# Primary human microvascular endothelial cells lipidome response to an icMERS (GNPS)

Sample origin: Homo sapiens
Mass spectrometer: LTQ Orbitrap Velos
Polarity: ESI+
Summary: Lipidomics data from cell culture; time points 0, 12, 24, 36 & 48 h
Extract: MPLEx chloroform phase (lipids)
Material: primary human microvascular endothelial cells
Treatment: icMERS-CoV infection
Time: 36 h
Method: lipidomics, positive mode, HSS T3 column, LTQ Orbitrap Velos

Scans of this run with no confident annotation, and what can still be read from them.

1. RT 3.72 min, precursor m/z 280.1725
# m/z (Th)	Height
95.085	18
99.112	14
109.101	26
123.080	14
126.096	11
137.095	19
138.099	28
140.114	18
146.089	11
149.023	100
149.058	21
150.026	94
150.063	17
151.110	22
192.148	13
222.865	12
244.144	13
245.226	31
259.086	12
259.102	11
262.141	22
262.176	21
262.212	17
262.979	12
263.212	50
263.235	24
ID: Low-mass fragments fit 109.101 C8H13+, 95.085 C7H11+. No confident formula. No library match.

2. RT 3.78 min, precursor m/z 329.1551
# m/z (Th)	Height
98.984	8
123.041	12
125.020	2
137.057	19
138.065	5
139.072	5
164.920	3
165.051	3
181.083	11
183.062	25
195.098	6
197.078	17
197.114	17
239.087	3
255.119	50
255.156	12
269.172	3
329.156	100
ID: Precursor loses C2H2O3 to 255.156, C5H8O4 to 197.114. Low-mass fragments fit 138.065 C6H8N3O+. Ranked ion formulas (unconfirmed): C14H26NaO7+ (score 0.12, explains 97%). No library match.

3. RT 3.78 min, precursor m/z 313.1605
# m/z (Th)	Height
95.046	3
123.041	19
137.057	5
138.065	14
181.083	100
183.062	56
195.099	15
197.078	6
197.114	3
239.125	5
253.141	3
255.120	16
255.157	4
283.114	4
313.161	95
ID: Likely formula C14H26O6 ([M+Na]+, ion C14H26NaO6+). (p = 0.87)

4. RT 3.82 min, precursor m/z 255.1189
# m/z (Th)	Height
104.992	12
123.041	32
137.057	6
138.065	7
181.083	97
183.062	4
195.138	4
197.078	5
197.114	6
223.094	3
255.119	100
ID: Tentative composition C11H20NaO5+. (p = 0.65)

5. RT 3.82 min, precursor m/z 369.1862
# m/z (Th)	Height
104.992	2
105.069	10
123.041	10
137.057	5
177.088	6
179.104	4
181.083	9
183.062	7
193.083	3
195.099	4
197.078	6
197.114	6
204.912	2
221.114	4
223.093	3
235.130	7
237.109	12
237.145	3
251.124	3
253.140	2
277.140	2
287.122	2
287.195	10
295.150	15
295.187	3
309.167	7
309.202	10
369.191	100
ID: Precursor loses C2H4O2 to 309.167, C2H2O3 to 295.187, C5H8O4 to 237.145. Low-mass fragments fit 105.069 C8H9+. Ranked ion formulas (unconfirmed): C17H30NaO7+ (score 0.19, explains 94%). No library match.

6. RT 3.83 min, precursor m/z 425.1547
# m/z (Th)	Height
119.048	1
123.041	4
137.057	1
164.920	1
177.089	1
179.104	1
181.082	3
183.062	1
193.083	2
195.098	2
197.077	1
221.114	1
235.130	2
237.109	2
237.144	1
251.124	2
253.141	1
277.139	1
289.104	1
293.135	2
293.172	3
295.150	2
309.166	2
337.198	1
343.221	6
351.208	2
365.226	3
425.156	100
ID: Tentative composition C22H26NaO7+. (p = 0.59)

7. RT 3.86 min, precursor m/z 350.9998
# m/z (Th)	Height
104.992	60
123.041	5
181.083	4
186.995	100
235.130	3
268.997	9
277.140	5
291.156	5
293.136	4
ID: Likely salt cluster ion: C8H12O8Na5+. (p = 0.66)

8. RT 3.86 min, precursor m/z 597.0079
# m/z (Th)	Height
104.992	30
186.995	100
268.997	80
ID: Likely salt cluster ion: C14H21O14Na8+. (p = 0.94)

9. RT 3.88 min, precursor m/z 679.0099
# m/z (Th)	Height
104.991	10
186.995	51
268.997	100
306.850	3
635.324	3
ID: Likely inorganic or metal-containing ion. A better scan would help confirm this. (p = 0.78)

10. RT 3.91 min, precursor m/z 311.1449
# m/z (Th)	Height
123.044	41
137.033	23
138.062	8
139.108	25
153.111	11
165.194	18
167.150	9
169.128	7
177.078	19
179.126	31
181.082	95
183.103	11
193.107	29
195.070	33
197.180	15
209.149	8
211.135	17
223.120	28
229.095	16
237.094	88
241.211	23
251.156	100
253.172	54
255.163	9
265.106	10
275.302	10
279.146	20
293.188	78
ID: Tentative composition C14H24NaO6+. A better scan would help confirm this. Some main peaks are unassigned, so the spectrum may be mixed.

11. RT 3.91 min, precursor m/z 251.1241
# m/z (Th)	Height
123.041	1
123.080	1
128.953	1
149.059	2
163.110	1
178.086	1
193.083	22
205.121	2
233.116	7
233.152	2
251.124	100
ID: Likely formula C12H20O4 ([M+Na]+, ion C12H20NaO4+). (p = 0.83)

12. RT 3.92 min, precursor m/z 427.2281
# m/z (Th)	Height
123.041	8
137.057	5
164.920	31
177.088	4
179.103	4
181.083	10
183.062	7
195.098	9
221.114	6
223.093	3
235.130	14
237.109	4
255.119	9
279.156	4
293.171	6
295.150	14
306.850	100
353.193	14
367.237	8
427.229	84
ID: Likely formula C20H36O8 ([M+Na]+, ion C20H36NaO8+).

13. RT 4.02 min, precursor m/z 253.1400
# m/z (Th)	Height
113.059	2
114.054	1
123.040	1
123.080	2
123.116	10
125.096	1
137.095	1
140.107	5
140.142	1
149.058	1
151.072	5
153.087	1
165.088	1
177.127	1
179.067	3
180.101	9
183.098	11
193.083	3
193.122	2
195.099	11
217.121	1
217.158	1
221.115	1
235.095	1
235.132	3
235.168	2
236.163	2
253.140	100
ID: Precursor loses CH4O to 221.115. Tentative composition C12H22NaO4+. This spectrum alone may not be enough to confirm it. (p = 0.52)

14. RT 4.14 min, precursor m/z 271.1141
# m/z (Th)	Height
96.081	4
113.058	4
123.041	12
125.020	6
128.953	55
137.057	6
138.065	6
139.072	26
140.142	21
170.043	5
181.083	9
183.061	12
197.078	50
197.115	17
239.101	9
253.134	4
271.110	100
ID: Precursor loses C2H2O3 to 197.115, C5H8O4 to 139.072. Tentative composition C11H20NaO6+. This spectrum alone may not be enough to confirm it. (p = 0.58)

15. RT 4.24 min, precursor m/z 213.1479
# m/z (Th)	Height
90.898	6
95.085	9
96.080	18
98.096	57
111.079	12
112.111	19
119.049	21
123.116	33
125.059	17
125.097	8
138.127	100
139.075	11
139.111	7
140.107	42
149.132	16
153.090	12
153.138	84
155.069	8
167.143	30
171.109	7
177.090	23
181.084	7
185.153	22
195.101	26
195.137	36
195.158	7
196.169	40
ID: Precursor loses H2O to 195.137, CO to 185.153, CH2O2 to 167.143, CH2O2 + H2O to 149.132. Tentative composition C12H21O3+. This spectrum alone may not be enough to confirm it.

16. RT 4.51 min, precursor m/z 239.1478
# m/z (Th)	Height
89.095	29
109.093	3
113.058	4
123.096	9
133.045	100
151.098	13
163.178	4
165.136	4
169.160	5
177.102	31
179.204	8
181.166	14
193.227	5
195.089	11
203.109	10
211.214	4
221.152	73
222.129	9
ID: Tentative composition C10H23O6+. A better scan would help confirm this. Some main peaks are unassigned, so the spectrum may be mixed.

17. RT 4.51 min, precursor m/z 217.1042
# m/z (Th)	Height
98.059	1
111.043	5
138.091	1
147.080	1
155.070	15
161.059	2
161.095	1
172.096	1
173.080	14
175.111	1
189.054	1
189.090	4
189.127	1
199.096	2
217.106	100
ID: Tentative composition C9H14N4NaO+. This spectrum alone may not be enough to confirm it.

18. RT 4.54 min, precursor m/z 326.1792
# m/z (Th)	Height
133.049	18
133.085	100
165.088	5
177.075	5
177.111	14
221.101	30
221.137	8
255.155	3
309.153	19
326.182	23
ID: Precursor loses NH3 to 309.153. [M+NH4]+ of C13H24O8; a weak lead is 1,3,6,9,12,15,18-heptaoxacycloicosan-2-one, O=C1OCCOCCOCCOCCOCCOCCO1 or something close to it. (p = 0.51).
Structure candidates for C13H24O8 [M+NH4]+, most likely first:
1,3,6,9,12,15,18-heptaoxacycloicosan-2-one, O=C1OCCOCCOCCOCCOCCOCCO1 (0.41)
1,4,7,10,13,16-hexaoxacyclooctadecane-2-carboxylic acid, O=C(O)C1COCCOCCOCCOCCOCCO1 (0.05)
not listed (0.54)

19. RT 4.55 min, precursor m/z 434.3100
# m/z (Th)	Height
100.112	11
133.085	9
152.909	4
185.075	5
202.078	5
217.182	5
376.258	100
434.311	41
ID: Tentative composition C23H40N5O3+. (p = 0.51)
